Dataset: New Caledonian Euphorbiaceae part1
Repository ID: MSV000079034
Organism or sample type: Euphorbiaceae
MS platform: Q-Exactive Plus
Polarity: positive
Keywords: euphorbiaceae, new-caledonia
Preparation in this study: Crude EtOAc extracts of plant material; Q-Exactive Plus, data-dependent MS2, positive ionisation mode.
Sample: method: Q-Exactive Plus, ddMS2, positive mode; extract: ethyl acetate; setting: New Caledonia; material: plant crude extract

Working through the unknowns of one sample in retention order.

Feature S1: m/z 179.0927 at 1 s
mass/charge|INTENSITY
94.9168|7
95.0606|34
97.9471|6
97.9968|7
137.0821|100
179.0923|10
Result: Small ions: 137.0821 C6H9N4+, 95.0606 C5H7N2+.

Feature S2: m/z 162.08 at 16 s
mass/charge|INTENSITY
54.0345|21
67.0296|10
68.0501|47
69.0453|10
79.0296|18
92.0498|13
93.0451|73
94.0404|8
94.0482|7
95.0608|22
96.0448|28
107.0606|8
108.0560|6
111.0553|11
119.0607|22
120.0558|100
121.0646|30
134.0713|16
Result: Small ions: 121.0646 C8H9O+, 119.0607 C7H7N2+, 107.0606 C6H7N2+, 96.0448 C5H6NO+, 95.0608 C5H7N2+, 93.0451 C5H5N2+, 92.0498 C6H6N+, 69.0453 C3H5N2+, 68.0501 C4H6N+.

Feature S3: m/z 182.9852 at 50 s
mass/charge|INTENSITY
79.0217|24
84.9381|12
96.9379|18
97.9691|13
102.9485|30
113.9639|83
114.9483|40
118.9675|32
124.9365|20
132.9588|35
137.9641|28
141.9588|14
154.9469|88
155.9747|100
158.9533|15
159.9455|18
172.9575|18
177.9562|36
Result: Likely inorganic or metal-containing ion. Confidence 0.80.

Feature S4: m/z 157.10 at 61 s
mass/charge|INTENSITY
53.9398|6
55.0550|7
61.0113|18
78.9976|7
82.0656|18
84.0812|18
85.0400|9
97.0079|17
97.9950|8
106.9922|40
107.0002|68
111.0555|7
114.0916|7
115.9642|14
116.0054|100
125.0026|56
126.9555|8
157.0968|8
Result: Unknown.

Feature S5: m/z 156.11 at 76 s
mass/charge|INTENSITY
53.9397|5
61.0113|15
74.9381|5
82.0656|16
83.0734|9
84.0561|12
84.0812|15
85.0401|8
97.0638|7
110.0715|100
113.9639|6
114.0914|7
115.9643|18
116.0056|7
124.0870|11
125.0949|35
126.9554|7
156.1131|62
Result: No annotation.

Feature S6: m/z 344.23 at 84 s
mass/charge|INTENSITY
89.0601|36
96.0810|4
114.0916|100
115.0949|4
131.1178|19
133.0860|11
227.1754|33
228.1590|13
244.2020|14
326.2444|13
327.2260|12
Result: Small ions: 131.1178 C6H15N2O+, 114.0916 C6H12NO+, 89.0601 C4H9O2+. Possible markers: 89.0601 (polyethylene glycol unit).

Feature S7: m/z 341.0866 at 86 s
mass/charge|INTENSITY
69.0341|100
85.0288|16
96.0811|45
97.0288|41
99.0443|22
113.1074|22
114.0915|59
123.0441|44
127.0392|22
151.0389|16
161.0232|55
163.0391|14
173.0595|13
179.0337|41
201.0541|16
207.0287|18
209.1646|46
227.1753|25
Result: Small ions: 127.0392 C6H7O3+, 123.0441 C7H7O2+, 114.0915 C6H12NO+, 113.1074 C6H13N2+, 99.0443 C5H7O2+, 97.0288 C5H5O2+, 96.0811 C6H10N+, 85.0288 C4H5O2+, 69.0341 C4H5O+.

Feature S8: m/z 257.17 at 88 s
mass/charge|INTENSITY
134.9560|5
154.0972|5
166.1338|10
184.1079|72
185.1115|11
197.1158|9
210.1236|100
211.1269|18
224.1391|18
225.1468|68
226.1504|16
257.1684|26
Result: Small ions: 154.0972 C7H12N3O+.

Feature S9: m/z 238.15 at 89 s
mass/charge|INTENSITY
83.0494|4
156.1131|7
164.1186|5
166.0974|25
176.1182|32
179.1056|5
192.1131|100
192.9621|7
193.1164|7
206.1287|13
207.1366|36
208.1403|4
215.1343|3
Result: No annotation.

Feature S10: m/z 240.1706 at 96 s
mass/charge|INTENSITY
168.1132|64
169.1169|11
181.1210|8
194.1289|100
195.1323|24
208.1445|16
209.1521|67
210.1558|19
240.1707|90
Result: Small ions: 168.1132 C8H14N3O+.

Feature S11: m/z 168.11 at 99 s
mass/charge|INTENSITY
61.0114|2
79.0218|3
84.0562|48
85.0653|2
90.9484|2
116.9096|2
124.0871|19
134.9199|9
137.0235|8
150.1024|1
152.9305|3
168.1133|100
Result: Small ions: 85.0653 C5H9O+.

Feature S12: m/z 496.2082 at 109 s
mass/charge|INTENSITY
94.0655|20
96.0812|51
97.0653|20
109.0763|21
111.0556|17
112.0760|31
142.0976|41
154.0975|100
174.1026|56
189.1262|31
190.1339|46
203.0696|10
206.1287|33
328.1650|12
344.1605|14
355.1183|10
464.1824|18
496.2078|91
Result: Small ions: 174.1026 C10H12N3+, 154.0975 C7H12N3O+, 142.0976 C6H12N3O+, 112.0760 C6H10NO+, 111.0556 C5H7N2O+, 109.0763 C6H9N2+, 97.0653 C6H9O+, 96.0812 C6H10N+, 94.0655 C6H8N+.

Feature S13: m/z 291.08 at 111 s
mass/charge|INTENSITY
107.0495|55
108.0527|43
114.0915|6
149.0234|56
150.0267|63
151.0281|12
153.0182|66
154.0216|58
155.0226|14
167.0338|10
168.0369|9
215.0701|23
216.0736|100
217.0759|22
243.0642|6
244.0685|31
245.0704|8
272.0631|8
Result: Small ions: 107.0495 C7H7O+.

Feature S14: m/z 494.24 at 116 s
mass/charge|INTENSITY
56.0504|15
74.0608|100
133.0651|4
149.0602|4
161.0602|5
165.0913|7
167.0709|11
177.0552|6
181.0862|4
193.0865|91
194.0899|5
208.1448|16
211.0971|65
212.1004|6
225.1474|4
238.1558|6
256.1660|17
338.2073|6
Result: Small ions: 167.0709 C9H11O3+, 165.0913 C10H13O2+.

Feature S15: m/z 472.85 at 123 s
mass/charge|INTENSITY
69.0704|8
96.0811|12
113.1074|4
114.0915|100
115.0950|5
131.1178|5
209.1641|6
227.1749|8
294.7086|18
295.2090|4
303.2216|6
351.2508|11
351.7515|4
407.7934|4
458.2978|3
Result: Small ions: 114.0915 C6H12NO+, 96.0811 C6H10N+, 69.0704 C5H9+.

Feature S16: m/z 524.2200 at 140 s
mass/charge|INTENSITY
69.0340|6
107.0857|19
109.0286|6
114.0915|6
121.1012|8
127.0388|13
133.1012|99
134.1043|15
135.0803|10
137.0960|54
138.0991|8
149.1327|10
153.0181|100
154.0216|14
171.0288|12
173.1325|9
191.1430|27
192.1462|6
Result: Small ions: 173.1325 C13H17+, 149.1327 C11H17+, 137.0960 C9H13O+, 135.0803 C9H11O+, 127.0388 C6H7O3+, 114.0915 C6H12NO+, 109.0286 C6H5O2+, 107.0857 C8H11+, 69.0340 C4H5O+.

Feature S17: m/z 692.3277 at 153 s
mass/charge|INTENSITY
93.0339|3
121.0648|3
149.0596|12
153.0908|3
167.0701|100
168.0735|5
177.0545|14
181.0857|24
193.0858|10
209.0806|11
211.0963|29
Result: Not annotated.

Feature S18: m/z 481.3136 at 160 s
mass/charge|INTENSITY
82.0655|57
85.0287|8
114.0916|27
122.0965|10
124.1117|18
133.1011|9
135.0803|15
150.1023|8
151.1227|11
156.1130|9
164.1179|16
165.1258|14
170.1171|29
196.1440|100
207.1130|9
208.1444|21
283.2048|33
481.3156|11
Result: Small ions: 164.1179 C9H14N3+, 156.1130 C7H14N3O+, 151.1227 C9H15N2+, 150.1023 C8H12N3+, 135.0803 C9H11O+, 122.0965 C8H12N+, 114.0916 C6H12NO+, 85.0287 C4H5O2+, 82.0655 C5H8N+.

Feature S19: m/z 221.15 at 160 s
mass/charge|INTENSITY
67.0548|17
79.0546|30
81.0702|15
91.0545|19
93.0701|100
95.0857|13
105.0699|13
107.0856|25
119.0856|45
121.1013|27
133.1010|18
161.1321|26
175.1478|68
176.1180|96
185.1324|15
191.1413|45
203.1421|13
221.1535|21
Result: Small ions: 95.0857 C7H11+, 81.0702 C6H9+, 67.0548 C5H7+.

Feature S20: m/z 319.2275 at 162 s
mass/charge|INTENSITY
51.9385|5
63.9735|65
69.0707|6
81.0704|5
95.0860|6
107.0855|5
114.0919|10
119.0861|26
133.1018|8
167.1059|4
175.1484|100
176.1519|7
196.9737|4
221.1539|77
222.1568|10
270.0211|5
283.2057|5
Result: Small ions: 119.0861 C9H11+, 114.0919 C6H12NO+, 107.0855 C8H11+, 95.0860 C7H11+, 81.0704 C6H9+.

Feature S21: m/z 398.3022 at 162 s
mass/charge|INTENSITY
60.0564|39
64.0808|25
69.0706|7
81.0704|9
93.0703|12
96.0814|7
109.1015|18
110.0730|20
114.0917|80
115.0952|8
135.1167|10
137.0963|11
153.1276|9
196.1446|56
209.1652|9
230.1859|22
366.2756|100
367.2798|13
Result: Small ions: 153.1276 C10H17O+, 137.0963 C9H13O+, 114.0917 C6H12NO+, 109.1015 C8H13+, 96.0814 C6H10N+, 93.0703 C7H9+, 81.0704 C6H9+.

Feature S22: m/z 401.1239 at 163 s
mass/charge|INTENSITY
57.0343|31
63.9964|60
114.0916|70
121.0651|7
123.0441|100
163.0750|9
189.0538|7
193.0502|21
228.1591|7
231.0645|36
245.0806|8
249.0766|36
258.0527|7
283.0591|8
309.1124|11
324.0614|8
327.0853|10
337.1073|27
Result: Small ions: 123.0441 C7H7O2+, 121.0651 C8H9O+, 114.0916 C6H12NO+.

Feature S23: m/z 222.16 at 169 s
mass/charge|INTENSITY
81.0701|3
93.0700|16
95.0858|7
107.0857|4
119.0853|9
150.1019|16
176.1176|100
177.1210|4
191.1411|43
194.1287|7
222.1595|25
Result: Small ions: 119.0853 C9H11+, 95.0858 C7H11+, 93.0700 C7H9+.

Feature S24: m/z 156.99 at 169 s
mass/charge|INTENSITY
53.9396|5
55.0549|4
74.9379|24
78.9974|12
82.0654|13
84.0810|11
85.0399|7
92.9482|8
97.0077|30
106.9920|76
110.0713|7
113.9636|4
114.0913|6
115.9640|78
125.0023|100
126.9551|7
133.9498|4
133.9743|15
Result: Unknown.

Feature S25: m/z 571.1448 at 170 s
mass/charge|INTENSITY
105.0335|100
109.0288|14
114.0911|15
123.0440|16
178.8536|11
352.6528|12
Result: Small ions: 123.0440 C7H7O2+, 114.0911 C6H12NO+, 109.0288 C6H5O2+.
